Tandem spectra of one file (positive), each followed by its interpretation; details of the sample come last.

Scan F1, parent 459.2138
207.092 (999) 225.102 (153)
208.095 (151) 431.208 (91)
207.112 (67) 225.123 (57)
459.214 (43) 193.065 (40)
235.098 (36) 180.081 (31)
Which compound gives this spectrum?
Tentatively CCCCc1nc(C)c(CC(=O)O)c(=O)n1Cc1ccc(-c2ccccc2-c2nn[nH]n2)cc1 (C25H26N6O3, [M+H]+). Retention 205 s.
Possible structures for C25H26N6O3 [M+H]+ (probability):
CCCCc1nc(C)c(CC(=O)O)c(=O)n1Cc1ccc(-c2ccccc2-c2nn[nH]n2)cc1 (0.54)
CC(O)CCC1=NC2(CCC(=O)C2)C(=O)N1Cc1ccc(-c2ccccc2-c2nn[nH]n2)cc1 (in silico) (0.03)
none of these (0.43)
Peak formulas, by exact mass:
193.065 C14H9O+
207.092 C14H11N2+
207.112 C11H15N2O2+
225.102 C14H13N2O+
225.123 C11H17N2O3+
459.214 C25H27N6O3+ (precursor)

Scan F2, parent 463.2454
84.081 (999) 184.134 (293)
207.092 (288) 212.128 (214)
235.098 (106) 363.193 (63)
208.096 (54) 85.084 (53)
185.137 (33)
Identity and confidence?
Likely formula C25H30N6O3 ([M+H]+, ion C25H31N6O3+). Retention 205 s.
Peak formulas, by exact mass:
84.081 C5H10N+
184.134 C10H18NO2+
207.092 C14H11N2+
212.128 C11H18NO3+
235.098 C14H11N4+
363.193 C20H23N6O+

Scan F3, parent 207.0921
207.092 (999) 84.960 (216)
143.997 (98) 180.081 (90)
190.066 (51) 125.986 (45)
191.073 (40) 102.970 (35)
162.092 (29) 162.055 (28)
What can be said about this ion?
Probably not a sample metabolite as such: calcium adduct ion, CaC8H15N4+. Retention 206 s.

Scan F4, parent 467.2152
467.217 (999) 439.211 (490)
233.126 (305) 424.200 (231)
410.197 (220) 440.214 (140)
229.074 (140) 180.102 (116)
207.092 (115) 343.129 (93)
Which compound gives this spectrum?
Tentative formulas, best first: C24H32N2NaO6+, score 0.09. Retention 206 s.

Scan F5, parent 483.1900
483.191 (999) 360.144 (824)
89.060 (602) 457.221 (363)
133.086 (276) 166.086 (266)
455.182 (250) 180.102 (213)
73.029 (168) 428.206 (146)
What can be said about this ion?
Low-mass fragments fit 133.086 C6H13O3+, 89.060 C4H9O2+, 73.029 C3H5O2+. Commonly read as 133.086 (polyethylene glycol unit), 89.060 (polyethylene glycol unit), though other structures fit. Retention 208 s.

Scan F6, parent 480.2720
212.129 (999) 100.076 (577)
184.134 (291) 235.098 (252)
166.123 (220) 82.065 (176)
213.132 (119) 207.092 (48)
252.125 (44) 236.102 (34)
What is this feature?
Low-mass fragments fit 166.123 C10H16NO+, 100.076 C5H10NO+, 82.065 C5H8N+. Retention 212 s.

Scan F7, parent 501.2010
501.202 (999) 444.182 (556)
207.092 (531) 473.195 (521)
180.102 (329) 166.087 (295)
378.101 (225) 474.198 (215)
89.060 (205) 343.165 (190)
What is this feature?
Best ion formula, uncertain: C25H30KN6O3+. This ion alone may not settle the call. Retention 212 s.
Peak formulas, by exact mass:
166.087 C9H12NO2+
180.102 C10H14NO2+
207.092 C14H11N2+
343.165 C15H24KN6O+
378.101 C22H17KN3O+
501.202 C25H30KN6O3+ (precursor)

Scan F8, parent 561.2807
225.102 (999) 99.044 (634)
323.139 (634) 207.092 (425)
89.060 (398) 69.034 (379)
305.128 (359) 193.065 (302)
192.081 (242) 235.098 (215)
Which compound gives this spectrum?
Likely formula C30H36N6O5 ([M+H]+, ion C30H37N6O5+). Retention 214 s.
Peak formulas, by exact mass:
69.034 C4H5O+
99.044 C5H7O2+
192.081 C14H10N+
193.065 C14H9O+
207.092 C14H11N2+
225.102 C14H13N2O+
235.098 C14H11N4+
305.128 C19H17N2O2+
323.139 C19H19N2O3+

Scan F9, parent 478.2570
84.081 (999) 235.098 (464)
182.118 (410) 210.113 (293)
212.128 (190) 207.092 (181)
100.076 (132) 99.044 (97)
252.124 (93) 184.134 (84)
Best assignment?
Best ion formula, uncertain: C25H32N7O3+. Retention 215 s.
Peak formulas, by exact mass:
84.081 C5H10N+
99.044 C5H7O2+
100.076 C5H10NO+
182.118 C10H16NO2+
184.134 C10H18NO2+
207.092 C14H11N2+
210.113 C11H16NO3+
212.128 C11H18NO3+
235.098 C14H11N4+
252.124 C14H14N5+

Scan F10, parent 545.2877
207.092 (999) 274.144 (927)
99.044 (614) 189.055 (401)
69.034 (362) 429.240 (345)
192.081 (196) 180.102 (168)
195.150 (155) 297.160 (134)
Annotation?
Low-mass fragments fit 99.044 C5H7O2+, 69.034 C4H5O+. Tentative formulas, best first: C29H41N2O8+, score 0.34. Retention 216 s.

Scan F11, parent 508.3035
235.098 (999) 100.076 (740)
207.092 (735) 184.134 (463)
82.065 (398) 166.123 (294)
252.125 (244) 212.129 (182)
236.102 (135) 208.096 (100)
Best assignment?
Best ion formula, uncertain: C29H43NNaO5+. This ion alone may not settle the call. Retention 218 s.
Peak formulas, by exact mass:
82.065 C5H8N+
100.076 C5H10NO+
166.123 C10H16NO+
184.134 C10H18NO2+
212.129 C11H18NO3+
235.098 C14H14NNaO+•

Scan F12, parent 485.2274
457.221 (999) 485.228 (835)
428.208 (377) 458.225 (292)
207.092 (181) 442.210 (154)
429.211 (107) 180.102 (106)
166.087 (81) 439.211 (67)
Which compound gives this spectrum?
Best ion formula, uncertain: C25H30N6NaO3+. Retention 219 s.

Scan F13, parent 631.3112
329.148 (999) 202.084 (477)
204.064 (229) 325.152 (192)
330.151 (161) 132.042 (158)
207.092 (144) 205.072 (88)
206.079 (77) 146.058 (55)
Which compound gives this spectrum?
Best ion formula, uncertain: C33H44N4NaO7+. Retention 220 s.
Possible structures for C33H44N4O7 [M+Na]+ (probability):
CCC1=C(C)C(Cc2[nH]c(Cc3[nH]c(CC4NC(=O)C(C)=C4CCO)c(C)c3CCC(=O)O)c(CCC(=O)O)c2C)NC1=O (0.25)
none of these (0.75)
Peak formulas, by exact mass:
132.042 C6H7NNaO+
146.058 C7H9NNaO+
202.084 C10H13NNaO2+
204.064 C9H11NNaO3+
206.079 C9H13NNaO3+
207.092 C14H11N2+
325.152 C17H22N2NaO3+
329.148 C16H22N2NaO4+

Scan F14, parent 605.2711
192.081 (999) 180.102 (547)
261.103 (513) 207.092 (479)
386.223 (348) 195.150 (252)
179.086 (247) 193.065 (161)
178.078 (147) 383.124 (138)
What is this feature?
Tentatively CCCCC1=NC2(CCCC2)C(=O)N1Cc1ccc(-c2ccccc2-c2nnn(C3OC(C(=O)O)C(O)C(O)C3O)n2)cc1 (C31H36N6O7, [M+H]+). Retention 220 s.
Possible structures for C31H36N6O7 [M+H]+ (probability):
CCCCC1=NC2(CCCC2)C(=O)N1Cc1ccc(-c2ccccc2-c2nnn(C3OC(C(=O)O)C(O)C(O)C3O)n2)cc1 (0.66)
none of these (0.34)
Peak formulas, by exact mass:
178.078 C14H10+•
179.086 C14H11+
180.102 C10H14NO2+
192.081 C14H10N+
193.065 C14H9O+
195.150 C11H19N2O+
207.092 C14H11N2+
261.103 C17H13N2O+
383.124 C20H19N2O6+
386.223 C25H28N3O+

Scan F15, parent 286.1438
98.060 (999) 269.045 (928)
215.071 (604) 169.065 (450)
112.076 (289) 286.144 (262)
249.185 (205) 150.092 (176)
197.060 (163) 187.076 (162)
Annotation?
Likely formula C17H19NO3 ([M+H]+, ion C17H20NO3+). Retention 236 s.
Peak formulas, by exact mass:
98.060 C5H8NO+
112.076 C6H10NO+
150.092 C9H12NO+
169.065 C12H9O+
187.076 C12H11O2+
197.060 C13H9O2+
215.071 C13H11O3+
286.144 C17H20NO3+ (precursor)

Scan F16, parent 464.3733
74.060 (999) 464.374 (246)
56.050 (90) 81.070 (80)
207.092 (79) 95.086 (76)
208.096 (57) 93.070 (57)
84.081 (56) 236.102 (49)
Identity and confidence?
Best ion formula, uncertain: C28H50NO4+. Retention 237 s.
Peak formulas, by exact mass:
56.050 C3H6N+
74.060 C3H8NO+
81.070 C6H9+
84.081 C5H10N+
93.070 C7H9+
95.086 C7H11+
464.374 C28H50NO4+ (precursor)

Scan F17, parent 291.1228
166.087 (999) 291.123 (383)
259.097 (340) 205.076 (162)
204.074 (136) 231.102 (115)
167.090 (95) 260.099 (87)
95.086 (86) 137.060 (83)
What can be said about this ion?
Best ion formula, uncertain: C16H19O5+. Some main peaks are unassigned, so the spectrum may be mixed. Retention 240 s.

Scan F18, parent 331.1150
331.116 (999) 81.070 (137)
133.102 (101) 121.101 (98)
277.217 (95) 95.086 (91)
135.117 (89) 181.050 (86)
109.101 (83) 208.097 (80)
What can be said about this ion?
Low-mass fragments fit 135.117 C10H15+, 133.102 C10H13+, 121.101 C9H13+, 109.101 C8H13+, 95.086 C7H11+, 81.070 C6H9+. Tentative formulas, best first: C14H23N2O3S2+, score 0.09. Retention 240 s.

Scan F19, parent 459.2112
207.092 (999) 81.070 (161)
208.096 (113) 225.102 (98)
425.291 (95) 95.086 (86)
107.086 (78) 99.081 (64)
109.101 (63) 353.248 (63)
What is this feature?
Low-mass fragments fit 109.101 C8H13+, 107.086 C8H11+, 99.081 C6H11O+, 95.086 C7H11+, 81.070 C6H9+. Retention 241 s.

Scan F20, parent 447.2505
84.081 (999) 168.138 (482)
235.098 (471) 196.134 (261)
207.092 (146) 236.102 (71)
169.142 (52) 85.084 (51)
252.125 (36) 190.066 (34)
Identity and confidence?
[M+H]+ of C25H30N6O2, probably CCCCC(=O)NC1(C(=O)NCc2ccc(-c3ccccc3-c3nn[nH]n3)cc2)CCCC1. Class: Benzene and substituted derivatives. Retention 247 s.
Possible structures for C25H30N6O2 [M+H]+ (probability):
CCCCC(=O)NC1(C(=O)NCc2ccc(-c3ccccc3-c3nn[nH]n3)cc2)CCCC1 (0.76)
none of these (0.24)
Peak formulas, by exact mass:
84.081 C5H10N+
168.138 C10H18NO+ (piece *C1(NC(=O)CCCC)CCCC1)
196.134 C11H18NO2+ (piece *C(=O)C1(NC(=O)CCCC)CCCC1)
207.092 C14H11N2+
235.098 C14H11N4+ (piece *Cc1ccc(-c2ccccc2-c2nn[nH]n2)cc1)

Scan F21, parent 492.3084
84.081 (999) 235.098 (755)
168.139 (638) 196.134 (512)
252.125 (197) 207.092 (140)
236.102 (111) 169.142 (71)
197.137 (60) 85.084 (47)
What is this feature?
Low-mass fragments fit 168.139 C10H18NO+, 84.081 C5H10N+. Commonly read as 84.081 (lysine or pipecolate immonium), though other structures fit. Retention 247 s.

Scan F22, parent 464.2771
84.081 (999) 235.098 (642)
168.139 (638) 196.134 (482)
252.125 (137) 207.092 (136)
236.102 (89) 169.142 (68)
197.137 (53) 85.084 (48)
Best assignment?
[M+NH4]+ of C25H30N6O2, probably CCCCC(=O)NC1(C(=O)NCc2ccc(-c3ccccc3-c3nn[nH]n3)cc2)CCCC1. Class: Benzene and substituted derivatives. Retention 248 s.
Possible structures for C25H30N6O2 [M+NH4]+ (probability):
CCCCC(=O)NC1(C(=O)NCc2ccc(-c3ccccc3-c3nn[nH]n3)cc2)CCCC1 (0.74)
none of these (0.26)
Peak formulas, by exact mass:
84.081 C5H10N+
168.139 C10H18NO+ (piece *C1(NC(=O)CCCC)CCCC1)
196.134 C11H18NO2+ (piece *C(=O)C1(NC(=O)CCCC)CCCC1)
207.092 C14H11N2+
235.098 C14H11N4+ (piece *Cc1ccc(-c2ccccc2-c2nn[nH]n2)cc1)
252.125 C14H14N5+ (piece *NCc1ccc(-c2ccccc2-c2nn[nH]n2)cc1)

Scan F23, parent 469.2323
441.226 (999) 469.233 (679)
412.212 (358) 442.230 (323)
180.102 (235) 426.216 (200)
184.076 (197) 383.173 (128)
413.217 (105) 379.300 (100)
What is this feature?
Best ion formula, uncertain: C25H30N6NaO2+. Retention 248 s.

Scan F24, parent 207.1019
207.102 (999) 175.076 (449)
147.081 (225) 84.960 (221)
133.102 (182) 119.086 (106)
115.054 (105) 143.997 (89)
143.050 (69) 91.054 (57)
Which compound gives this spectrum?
Best ion formula, uncertain: C12H15O3+. Possibly formed in the source. Retention 257 s.
Peak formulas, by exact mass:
91.054 C7H7+
115.054 C9H7+
119.086 C9H11+
133.102 C10H13+
143.050 C10H7O+
147.081 C10H11O+
175.076 C11H11O2+
207.102 C12H15O3+ (precursor)

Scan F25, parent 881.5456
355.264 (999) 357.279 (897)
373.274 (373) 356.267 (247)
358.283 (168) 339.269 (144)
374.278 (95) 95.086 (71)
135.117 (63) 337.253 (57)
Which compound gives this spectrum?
Low-mass fragments fit 135.117 C10H15+, 95.086 C7H11+. Retention 258 s.

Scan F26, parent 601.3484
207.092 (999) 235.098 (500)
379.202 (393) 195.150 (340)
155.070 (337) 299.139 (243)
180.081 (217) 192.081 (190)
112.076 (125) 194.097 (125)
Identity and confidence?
Low-mass fragments fit 155.070 C8H11O3+, 112.076 C6H10NO+. Tentative formulas, best first: C33H49N2O8+, score 0.37. Retention 259 s.

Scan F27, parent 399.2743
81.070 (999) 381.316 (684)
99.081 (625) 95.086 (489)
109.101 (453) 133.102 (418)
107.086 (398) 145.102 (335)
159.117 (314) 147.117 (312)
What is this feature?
Likely formula C22H38O6 ([M+H]+, ion C22H39O6+). Retention 261 s.
Peak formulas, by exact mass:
81.070 C6H9+
95.086 C7H11+
99.081 C6H11O+
107.086 C8H11+
109.101 C8H13+
133.102 C10H13+
145.102 C11H13+
147.117 C11H15+
159.117 C12H15+

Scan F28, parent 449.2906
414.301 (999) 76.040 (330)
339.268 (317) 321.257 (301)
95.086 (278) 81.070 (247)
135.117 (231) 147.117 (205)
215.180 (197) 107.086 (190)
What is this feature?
Low-mass fragments fit 147.117 C11H15+, 135.117 C10H15+, 107.086 C8H11+, 95.086 C7H11+, 81.070 C6H9+, 76.040 C2H6NO2+. Retention 263 s.

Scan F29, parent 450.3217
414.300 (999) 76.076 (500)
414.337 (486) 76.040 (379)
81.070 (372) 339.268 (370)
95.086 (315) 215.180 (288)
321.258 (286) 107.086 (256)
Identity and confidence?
Likely glycodeoxycholic acid, CC(CCC(=O)NCC(=O)O)C1CCC2C3CCC4CC(O)CCC4(C)C3CC(O)C12C or a close isomer (C26H43NO5, [M+H]+). Class: Steroids and steroid derivatives. Retention 266 s.
Possible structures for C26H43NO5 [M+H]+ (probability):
glycodeoxycholic acid, CC(CCC(=O)NCC(=O)O)C1CCC2C3CCC4CC(O)CCC4(C)C3CC(O)C12C (0.27)
none of these (0.73)
Peak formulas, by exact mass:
76.040 C2H6NO2+
76.076 C3H10NO+
81.070 C6H9+
95.086 C7H11+
107.086 C8H11+
215.180 C16H23+
321.258 C24H33+
339.268 C24H35O+
414.300 C26H40NO3+

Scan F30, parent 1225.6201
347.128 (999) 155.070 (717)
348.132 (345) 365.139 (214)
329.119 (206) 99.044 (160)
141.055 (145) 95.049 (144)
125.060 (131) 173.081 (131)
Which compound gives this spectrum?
Low-mass fragments fit 173.081 C8H13O4+, 155.070 C8H11O3+, 141.055 C7H9O3+, 125.060 C7H9O2+, 99.044 C5H7O2+, 95.049 C6H7O+. Retention 268 s.

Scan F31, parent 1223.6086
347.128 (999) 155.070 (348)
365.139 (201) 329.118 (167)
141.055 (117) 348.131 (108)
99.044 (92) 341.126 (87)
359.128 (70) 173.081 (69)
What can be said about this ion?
Low-mass fragments fit 173.081 C8H13O4+, 155.070 C8H11O3+, 141.055 C7H9O3+, 99.044 C5H7O2+. Retention 269 s.

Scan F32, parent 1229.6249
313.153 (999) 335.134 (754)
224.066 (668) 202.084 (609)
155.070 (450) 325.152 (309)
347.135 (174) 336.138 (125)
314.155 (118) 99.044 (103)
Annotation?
Low-mass fragments fit 155.070 C8H11O3+, 99.044 C5H7O2+. Retention 269 s.

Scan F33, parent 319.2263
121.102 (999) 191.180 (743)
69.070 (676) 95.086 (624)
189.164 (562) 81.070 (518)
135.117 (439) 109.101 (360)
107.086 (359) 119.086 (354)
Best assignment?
Likely formula C20H30O3 ([M+H]+, ion C20H31O3+). Retention 271 s.
Possible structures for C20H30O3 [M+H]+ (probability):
CC1(C)CCCC2(C)C1CCC1(C)OC(C(C=O)=CC=O)CC12 (0.29)
CC1=CC(=O)OC12CC1C(C)(CCC3C(C)(C)CCCC31C)O2 (0.06)
Zerumin A, C=C1CCC2C(C)(C)CCCC2(C)C1CC=C(C=O)CC(=O)O (0.04)
Coronarin D, C=C1CCC2C(C)(C)CCCC2(C)C1CC=C1CC(O)OC1=O (0.04)
none of these (0.57)
Peak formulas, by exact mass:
69.070 C5H9+
81.070 C6H9+
95.086 C7H11+
107.086 C8H11+
109.101 C8H13+
119.086 C9H11+
121.102 C9H13+
135.117 C10H15+
189.164 C14H21+
191.180 C14H23+

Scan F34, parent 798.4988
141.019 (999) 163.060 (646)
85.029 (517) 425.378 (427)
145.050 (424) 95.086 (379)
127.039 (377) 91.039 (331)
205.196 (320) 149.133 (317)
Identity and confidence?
Tentatively CC1(C)CCC2(C)C(O)CC3(C)C(=CCC4C5(C)CCC(OC6OC(C(=O)O)C(O)C(O)C6OC6OC(CO)C(O)C(O)C6O)C(C)(C)C5CCC43C)C2C1 or a related isomer (C42H68O13, [M+NH4]+). Retention 272 s.
Possible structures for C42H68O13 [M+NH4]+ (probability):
Azukisaponin I, CC1(C)CC(O)C2(C)CCC3(C)C(=CCC4C5(C)CCC(OC6OC(C(=O)O)C(O)C(O)C6OC6OC(CO)C(O)C(O)C6O)C(C)(C)C5CCC43C)C2C1 (0.20)
CC1(C)CCC2(C)C(O)CC3(C)C(=CCC4C5(C)CCC(OC6OC(C(=O)O)C(O)C(O)C6OC6OC(CO)C(O)C(O)C6O)C(C)(C)C5CCC43C)C2C1 (0.05)
CC1(C)CCC2(CO)CCC3(C)C(=CCC4C5(C)CCC(OC6OC(C(=O)O)C(O)C(OC7OC(CO)C(O)C(O)C7O)C6O)C(C)(C)C5CCC43C)C2C1 (in silico) (0.03)
none of these (0.72)
Peak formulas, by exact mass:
85.029 C4H5O2+
91.039 C3H7O3+
95.086 C7H11+
127.039 C6H7O3+
141.019 C6H5O4+
145.050 C6H9O4+
149.133 C11H17+
163.060 C6H11O5+
205.196 C15H25+
425.378 C30H49O+

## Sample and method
Organism or sample type: Homo sapiens
Mass spectrometer: Q Exactive
Preparation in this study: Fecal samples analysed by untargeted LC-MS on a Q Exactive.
Material: feces
Clinical group: inflammatory bowel disease
Study: IBD Stool Samples Metabolomics
Repository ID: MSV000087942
